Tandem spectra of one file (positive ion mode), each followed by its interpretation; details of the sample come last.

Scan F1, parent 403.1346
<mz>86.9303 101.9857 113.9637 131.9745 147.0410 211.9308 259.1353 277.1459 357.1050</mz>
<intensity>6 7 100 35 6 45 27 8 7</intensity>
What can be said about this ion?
Reads as iron adduct ion (FeC16H31N2O4S+). RT = 5.1 min

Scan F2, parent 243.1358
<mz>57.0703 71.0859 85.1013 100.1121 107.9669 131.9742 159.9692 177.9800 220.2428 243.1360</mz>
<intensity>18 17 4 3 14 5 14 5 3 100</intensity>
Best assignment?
The ion is C14H20NaO2+. This ion alone may not settle the call. RT = 5.2 min

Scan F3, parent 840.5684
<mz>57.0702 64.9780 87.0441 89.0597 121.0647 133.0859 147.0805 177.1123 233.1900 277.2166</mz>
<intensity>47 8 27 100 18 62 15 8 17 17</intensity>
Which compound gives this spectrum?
[M+NH4]+ of C42H78O15, probably Triton X-100.14, CC(C)(C)CC(C)(C)c1ccc(OCCOCCOCCOCCOCCOCCOCCOCCOCCOCCOCCOCCOCCOCCO)cc1. Likely class: Benzene and substituted derivatives. RT = 5.2 min.
Annotated peaks: m/z 57.0702 C4H9+ (piece *C(C)(C)C) | m/z 87.0441 C4H7O2+ | m/z 89.0597 C4H9O2+ (piece *CCOCCO) | m/z 121.0647 C8H9O+ | m/z 133.0859 C6H13O3+ (piece *CCOCCOCCO) | m/z 147.0805 C10H11O+ | m/z 177.1123 C8H17O4+ (piece *CCOCCOCCOCCO) | m/z 233.1900 C16H25O+ (piece *CCOc1ccc(C(C)(C)CC(C)(C)C)cc1) | m/z 277.2166 C18H29O2+ (piece *CCOCCOc1ccc(C(C)(C)CC(C)(C)C)cc1)
Ranked candidates for C42H78O15 [M+NH4]+: Triton X-100.14, CC(C)(C)CC(C)(C)c1ccc(OCCOCCOCCOCCOCCOCCOCCOCCOCCOCCOCCOCCOCCOCCO)cc1 (0.76) | CCCCCCCCc1ccc(OCCOCCOCCOCCOCCOCCOCCOCCOCCOCCOCCOCCOCCOCCO)cc1 (0.03) | not listed (0.21)

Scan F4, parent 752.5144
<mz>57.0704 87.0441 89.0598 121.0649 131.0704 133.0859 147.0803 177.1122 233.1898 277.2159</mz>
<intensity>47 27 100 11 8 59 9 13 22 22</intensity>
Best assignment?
[M+NH4]+ of C38H70O13, probably CC(C)(C)CC(C)(C)c1ccc(OCCOCCOCCOCCOCCOCCOCCOCCOCCOCCOCCOCCO)cc1. Likely class: Benzene and substituted derivatives. RT = 5.2 min.
Annotated peaks: m/z 57.0704 C4H9+ (piece *C(C)(C)C) | m/z 87.0441 C4H7O2+ | m/z 89.0598 C4H9O2+ (piece *CCOCCO) | m/z 121.0649 C8H9O+ | m/z 131.0704 C6H11O3+ | m/z 133.0859 C6H13O3+ (piece *CCOCCOCCO) | m/z 147.0803 C10H11O+ | m/z 177.1122 C8H17O4+ (piece *CCOCCOCCOCCO) | m/z 233.1898 C16H25O+ (piece *CCOc1ccc(C(C)(C)CC(C)(C)C)cc1) | m/z 277.2159 C18H29O2+ (piece *CCOCCOc1ccc(C(C)(C)CC(C)(C)C)cc1)
Ranked candidates for C38H70O13 [M+NH4]+: CC(C)(C)CC(C)(C)c1ccc(OCCOCCOCCOCCOCCOCCOCCOCCOCCOCCOCCOCCO)cc1 (0.75) | CCCCCCCCc1ccc(OCCOCCOCCOCCOCCOCCOCCOCCOCCOCCOCCOCCO)cc1 (0.04) | not listed (0.21)

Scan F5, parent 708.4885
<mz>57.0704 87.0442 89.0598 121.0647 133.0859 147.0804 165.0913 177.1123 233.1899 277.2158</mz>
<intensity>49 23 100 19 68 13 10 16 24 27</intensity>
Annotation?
[M+NH4]+ of C36H66O12, probably Octoxynol-11, CC(C)(C)CC(C)(C)c1ccc(OCCOCCOCCOCCOCCOCCOCCOCCOCCOCCOCCO)cc1. Likely class: Benzene and substituted derivatives. RT = 5.2 min.
Annotated peaks: m/z 57.0704 C4H9+ (piece *C(C)(C)C) | m/z 87.0442 C4H7O2+ | m/z 89.0598 C4H9O2+ (piece *CCOCCO) | m/z 121.0647 C8H9O+ | m/z 133.0859 C6H13O3+ (piece *CCOCCOCCO) | m/z 147.0804 C10H11O+ | m/z 165.0913 C10H13O2+ | m/z 177.1123 C8H17O4+ (piece *CCOCCOCCOCCO) | m/z 233.1899 C16H25O+ (piece *CCOc1ccc(C(C)(C)CC(C)(C)C)cc1) | m/z 277.2158 C18H29O2+ (piece *CCOCCOc1ccc(C(C)(C)CC(C)(C)C)cc1)
Ranked candidates for C36H66O12 [M+NH4]+: Octoxynol-11, CC(C)(C)CC(C)(C)c1ccc(OCCOCCOCCOCCOCCOCCOCCOCCOCCOCCOCCO)cc1 (0.76) | CCCCCCCCc1ccc(OCCOCCOCCOCCOCCOCCOCCOCCOCCOCCOCCO)cc1 (0.03) | not listed (0.21)

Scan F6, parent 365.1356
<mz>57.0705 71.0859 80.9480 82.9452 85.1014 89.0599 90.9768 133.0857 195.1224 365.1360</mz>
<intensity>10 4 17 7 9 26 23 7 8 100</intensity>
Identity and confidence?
The ion is C20H22NaO5+. This ion alone may not settle the call. RT = 5.2 min

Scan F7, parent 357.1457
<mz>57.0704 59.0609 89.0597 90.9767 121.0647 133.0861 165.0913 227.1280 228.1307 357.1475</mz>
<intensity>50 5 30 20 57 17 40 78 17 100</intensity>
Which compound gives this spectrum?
Small ions: 89.0597 C4H9O2+, 59.0609 C2H7N2+, 57.0704 C4H9+. Often a marker: 89.0597 (polyethylene glycol unit); isomers are possible. RT = 5.3 min

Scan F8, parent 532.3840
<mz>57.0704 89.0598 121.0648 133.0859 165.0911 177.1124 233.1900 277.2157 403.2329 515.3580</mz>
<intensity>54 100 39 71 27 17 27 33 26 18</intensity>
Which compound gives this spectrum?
[M+NH4]+ of C28H50O8, probably CC(C)(C)CC(C)(C)c1ccc(OCCOCCOCCOCCOCCOCCOCCO)cc1. Likely class: Benzene and substituted derivatives. RT = 5.3 min.
Annotated peaks: m/z 57.0704 C4H9+ (piece *C(C)(C)C) | m/z 121.0648 C8H9O+ | m/z 165.0911 C10H13O2+ | m/z 233.1900 C16H25O+ (piece *CCOc1ccc(C(C)(C)CC(C)(C)C)cc1) | m/z 277.2157 C18H29O2+ (piece *CCOCCOc1ccc(C(C)(C)CC(C)(C)C)cc1) | m/z 403.2329 C20H35O8+ (piece *c1ccc(OCCOCCOCCOCCOCCOCCOCCO)cc1) | m/z 515.3580 C28H51O8+ (loss of NH3)
Ranked candidates for C28H50O8 [M+NH4]+: CC(C)(C)CC(C)(C)c1ccc(OCCOCCOCCOCCOCCOCCOCCO)cc1 (0.77) | not listed (0.23)

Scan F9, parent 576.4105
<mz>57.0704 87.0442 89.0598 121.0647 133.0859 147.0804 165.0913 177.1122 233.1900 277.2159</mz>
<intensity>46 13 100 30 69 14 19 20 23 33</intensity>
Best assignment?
Tentatively Anapoe-X-114, CC(C)(C)CC(C)(C)c1ccc(OCCOCCOCCOCCOCCOCCOCCOCCO)cc1 (C30H54O9, [M+NH4]+). RT = 5.3 min.
Annotated peaks: m/z 57.0704 C4H9+ | m/z 87.0442 C4H7O2+ | m/z 89.0598 C4H9O2+ | m/z 121.0647 C8H9O+ | m/z 133.0859 C6H13O3+ | m/z 147.0804 C10H11O+ | m/z 165.0913 C10H13O2+ | m/z 177.1122 C8H17O4+ | m/z 233.1900 C16H25O+ | m/z 277.2159 C18H29O2+
Ranked candidates for C30H54O9 [M+NH4]+: Anapoe-X-114, CC(C)(C)CC(C)(C)c1ccc(OCCOCCOCCOCCOCCOCCOCCOCCO)cc1 (0.54) | CCCCCCCCc1ccc(OCCOCCOCCOCCOCCOCCOCCOCCO)cc1 (0.11) | not listed (0.35)

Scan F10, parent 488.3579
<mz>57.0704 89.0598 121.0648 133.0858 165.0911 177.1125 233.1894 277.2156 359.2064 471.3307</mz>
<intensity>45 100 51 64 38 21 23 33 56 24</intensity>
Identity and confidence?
[M+NH4]+ of C26H46O7, probably CC(C)(C)CC(C)(C)c1ccc(OCCOCCOCCOCCOCCOCCO)cc1. Likely class: Benzene and substituted derivatives. RT = 5.3 min.
Annotated peaks: m/z 57.0704 C4H9+ (piece *C(C)(C)C) | m/z 121.0648 C8H9O+ | m/z 165.0911 C10H13O2+ | m/z 233.1894 C16H25O+ (piece *CCOc1ccc(C(C)(C)CC(C)(C)C)cc1) | m/z 359.2064 C18H31O7+ (piece *c1ccc(OCCOCCOCCOCCOCCOCCO)cc1) | m/z 471.3307 C26H47O7+ (loss of NH3)
Ranked candidates for C26H46O7 [M+NH4]+: CC(C)(C)CC(C)(C)c1ccc(OCCOCCOCCOCCOCCOCCO)cc1 (0.77) | not listed (0.23)

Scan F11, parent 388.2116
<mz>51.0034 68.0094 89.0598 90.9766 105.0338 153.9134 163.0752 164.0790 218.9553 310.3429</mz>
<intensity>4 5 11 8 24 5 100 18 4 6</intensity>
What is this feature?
Best ion formula, uncertain: C22H30NO5+. RT = 5.3 min.
Annotated peaks: m/z 105.0338 C7H5O+ | m/z 163.0752 C10H11O2+

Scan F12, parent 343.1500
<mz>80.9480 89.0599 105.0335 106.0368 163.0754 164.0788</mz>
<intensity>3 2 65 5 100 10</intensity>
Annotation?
Best ion formula, uncertain: C18H24NaO5+. Possibly formed in the source. RT = 5.3 min.
Annotated peaks: m/z 105.0335 C7H5O+ | m/z 163.0754 C10H11O2+ (loss of C8H13NaO3)

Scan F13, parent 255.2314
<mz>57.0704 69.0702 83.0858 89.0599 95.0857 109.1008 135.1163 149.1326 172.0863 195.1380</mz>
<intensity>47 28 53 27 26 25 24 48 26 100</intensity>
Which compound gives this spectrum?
Ion C16H31O2+, likely [M+H]+ of C16H30O2; structure open. RT = 5.3 min.
Annotated peaks: m/z 57.0704 C4H9+ (loss of C12H22O2) | m/z 69.0702 C5H9+ (loss of C11H22O2) | m/z 83.0858 C6H11+ (loss of C10H20O2) | m/z 95.0857 C7H11+ (loss of C9H20O2) | m/z 109.1008 C8H13+ (loss of C8H18O2) | m/z 135.1163 C10H15+ (loss of C6H16O2)

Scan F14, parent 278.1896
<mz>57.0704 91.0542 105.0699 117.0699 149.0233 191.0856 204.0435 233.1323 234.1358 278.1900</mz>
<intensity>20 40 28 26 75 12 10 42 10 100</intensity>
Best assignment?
The ion is C20H24N+. Likely class: Dibenzocycloheptenes. RT = 5.4 min.
Annotated peaks: m/z 57.0704 C4H9+ | m/z 91.0542 C7H7+ (loss of C13H17N) | m/z 105.0699 C8H9+ (loss of C12H15N) | m/z 117.0699 C9H9+ (loss of C11H15N) | m/z 191.0856 C15H11+ (loss of C5H13N) | m/z 233.1323 C18H17+ (loss of C2H7N) | m/z 278.1900 precursor

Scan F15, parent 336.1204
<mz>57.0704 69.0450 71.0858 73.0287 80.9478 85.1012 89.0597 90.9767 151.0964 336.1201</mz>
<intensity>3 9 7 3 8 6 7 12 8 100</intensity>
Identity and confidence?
Best ion formula, uncertain: C18H19NNaO4+. RT = 5.4 min

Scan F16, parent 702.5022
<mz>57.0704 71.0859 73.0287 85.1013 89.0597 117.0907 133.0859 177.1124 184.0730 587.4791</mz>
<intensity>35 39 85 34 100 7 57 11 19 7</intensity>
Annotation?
Ion C34H72NO13+, likely [M+NH4]+ of C34H68O13; structure open. RT = 5.5 min.
Annotated peaks: m/z 57.0704 C4H9+ | m/z 71.0859 C5H11+ | m/z 73.0287 C3H5O2+ | m/z 85.1013 C6H13+ | m/z 89.0597 C4H9O2+ | m/z 117.0907 C6H13O2+ | m/z 133.0859 C6H13O3+ | m/z 177.1124 C8H17O4+ | m/z 184.0730 C9H12O4+•
Ranked candidates for C34H68O13 [M+NH4]+: CCCCCCCCCCOCCOCCOCCOCCOCCOCCOCCOCCOCCOCCOCCOC(C)=O (0.06) | CCCCCCCCCCOCCOCCOCCOCCOCCOCCOCCOCCOCCOCCOCCC(=O)OC (0.04) | not listed (0.90)

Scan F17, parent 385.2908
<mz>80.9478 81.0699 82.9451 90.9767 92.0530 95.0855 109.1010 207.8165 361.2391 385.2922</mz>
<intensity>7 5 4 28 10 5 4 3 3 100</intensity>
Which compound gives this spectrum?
The ion is C20H42NaO5+. This ion alone may not settle the call. RT = 5.5 min

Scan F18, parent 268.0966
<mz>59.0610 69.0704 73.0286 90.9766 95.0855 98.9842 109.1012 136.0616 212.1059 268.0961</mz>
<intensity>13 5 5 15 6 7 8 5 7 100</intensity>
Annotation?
Best ion formula, uncertain: C16H14NO3+. A better scan would help confirm this. RT = 5.6 min

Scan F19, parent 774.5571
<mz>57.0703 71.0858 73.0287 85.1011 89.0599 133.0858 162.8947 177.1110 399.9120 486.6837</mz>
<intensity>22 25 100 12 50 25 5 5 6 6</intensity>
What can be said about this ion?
Best ion formula, uncertain: C38H80NO14+. RT = 5.6 min.
Annotated peaks: m/z 57.0703 C4H9+ | m/z 71.0858 C5H11+ | m/z 73.0287 C3H5O2+ | m/z 85.1011 C6H13+ | m/z 89.0599 C4H9O2+ | m/z 133.0858 C6H13O3+
Ranked candidates for C38H76O14 [M+NH4]+: CCCCCCCCCCCCCOCCOCCOCCOCCOCCOCCOCCOCCOCCOCCOCCOCCOC=O (in silico) (0.08) | CCCCCCCCCCCCCOCCOCCOCCOCCOCCOCCOCCOCCOCCOCCOCCOCCC(=O)O (0.04) | not listed (0.88)

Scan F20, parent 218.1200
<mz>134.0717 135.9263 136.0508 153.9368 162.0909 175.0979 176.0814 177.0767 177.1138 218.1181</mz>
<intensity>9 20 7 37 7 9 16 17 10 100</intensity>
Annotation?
No annotation. RT = 5.9 min

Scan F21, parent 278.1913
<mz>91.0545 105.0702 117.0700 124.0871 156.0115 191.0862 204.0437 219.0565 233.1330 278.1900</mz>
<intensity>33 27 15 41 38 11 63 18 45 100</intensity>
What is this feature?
The ion is C20H24N+. RT = 6.0 min

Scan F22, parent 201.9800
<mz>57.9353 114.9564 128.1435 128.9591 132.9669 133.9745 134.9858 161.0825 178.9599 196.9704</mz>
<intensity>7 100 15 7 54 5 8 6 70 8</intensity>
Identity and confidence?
Likely inorganic or metal-containing ion. RT = 6.5 min

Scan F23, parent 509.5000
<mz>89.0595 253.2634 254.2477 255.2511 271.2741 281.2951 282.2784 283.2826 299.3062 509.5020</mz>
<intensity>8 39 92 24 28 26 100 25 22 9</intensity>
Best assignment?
Likely N-[2-(tetradecanoylamino)ethyl]hexadecanamide, CCCCCCCCCCCCCCCC(=O)NCCNC(=O)CCCCCCCCCCCCC or a close isomer (C32H64N2O2, [M+H]+). RT = 6.6 min.
Annotated peaks: m/z 253.2634 C16H33N2+ | m/z 254.2477 C16H32NO+ | m/z 271.2741 C16H35N2O+ | m/z 281.2951 C18H37N2+ | m/z 282.2784 C18H36NO+ | m/z 299.3062 C18H39N2O+ | m/z 509.5020 precursor
Ranked candidates for C32H64N2O2 [M+H]+: N-[2-(tetradecanoylamino)ethyl]hexadecanamide, CCCCCCCCCCCCCCCC(=O)NCCNC(=O)CCCCCCCCCCCCC (0.78) | not listed (0.22)

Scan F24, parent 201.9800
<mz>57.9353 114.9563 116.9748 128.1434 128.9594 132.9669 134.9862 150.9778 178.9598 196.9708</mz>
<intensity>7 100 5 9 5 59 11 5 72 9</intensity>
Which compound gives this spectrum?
Likely inorganic or metal-containing ion. RT = 6.8 min

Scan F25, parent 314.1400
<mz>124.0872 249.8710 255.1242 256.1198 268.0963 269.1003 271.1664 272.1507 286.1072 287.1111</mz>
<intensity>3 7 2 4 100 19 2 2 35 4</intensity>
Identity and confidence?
[M+H]+ of C18H19NO4, probably Coumarin 314, CCOC(=O)c1cc2cc3c4c(c2oc1=O)CCCN4CCC3. Likely class: Coumarins and derivatives. RT = 7.0 min.
Annotated peaks: m/z 268.0963 C16H14NO3+ (loss of C2H6O) | m/z 286.1072 C16H16NO4+ (loss of C2H4)
Ranked candidates for C18H19NO4 [M+H]+: Coumarin 314, CCOC(=O)c1cc2cc3c4c(c2oc1=O)CCCN4CCC3 (0.86) | not listed (0.14)

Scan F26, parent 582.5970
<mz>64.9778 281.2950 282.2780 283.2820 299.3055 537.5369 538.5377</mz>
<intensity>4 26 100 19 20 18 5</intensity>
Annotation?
Likely N-[2-(hexadecanoylamino)ethyl]octadecanamide, CCCCCCCCCCCCCCCCCC(=O)NCCNC(=O)CCCCCCCCCCCCCCC or a close isomer (C36H72N2O2, [M+NH4]+). RT = 7.5 min.
Annotated peaks: m/z 281.2950 C18H37N2+ | m/z 282.2780 C18H36NO+ | m/z 299.3055 C18H39N2O+ | m/z 537.5369 C34H69N2O2+ (loss of C2H7N)
Ranked candidates for C36H72N2O2 [M+NH4]+: N-[2-(hexadecanoylamino)ethyl]octadecanamide, CCCCCCCCCCCCCCCCCC(=O)NCCNC(=O)CCCCCCCCCCCCCCC (0.71) | not listed (0.29)

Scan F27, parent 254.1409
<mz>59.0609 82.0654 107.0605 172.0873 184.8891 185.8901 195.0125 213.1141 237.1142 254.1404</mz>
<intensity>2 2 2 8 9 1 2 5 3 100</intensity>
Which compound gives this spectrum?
Best ion formula, uncertain: C14H16N5+. RT = 7.7 min.
Annotated peaks: m/z 59.0609 C2H7N2+ (loss of C12H9N3) | m/z 82.0654 C5H8N+ (loss of C9H8N4) | m/z 107.0605 C6H7N2+ (loss of C8H9N3) | m/z 172.0873 C10H10N3+ (loss of C4H6N2) | m/z 213.1141 C12H13N4+ (loss of C2H3N) | m/z 237.1142 C14H13N4+ (loss of NH3) | m/z 254.1404 precursor

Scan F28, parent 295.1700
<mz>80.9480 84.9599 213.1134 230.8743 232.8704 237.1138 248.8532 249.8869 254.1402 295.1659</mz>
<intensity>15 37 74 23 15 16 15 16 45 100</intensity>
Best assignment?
Unknown. RT = 7.7 min

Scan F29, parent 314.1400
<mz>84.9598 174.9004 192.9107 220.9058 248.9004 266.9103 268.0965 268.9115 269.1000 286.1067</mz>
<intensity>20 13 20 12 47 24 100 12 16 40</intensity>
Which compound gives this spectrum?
Tentatively Coumarin 314, CCOC(=O)c1cc2cc3c4c(c2oc1=O)CCCN4CCC3 or a related isomer (C18H19NO4, [M+H]+). Much of the strong signal is not assigned to this ion. RT = 7.9 min

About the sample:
Acquired on: Q Exactive
Preparation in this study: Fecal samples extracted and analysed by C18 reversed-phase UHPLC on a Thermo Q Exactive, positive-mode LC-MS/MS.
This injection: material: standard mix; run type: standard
Project: ONR MouseStudy
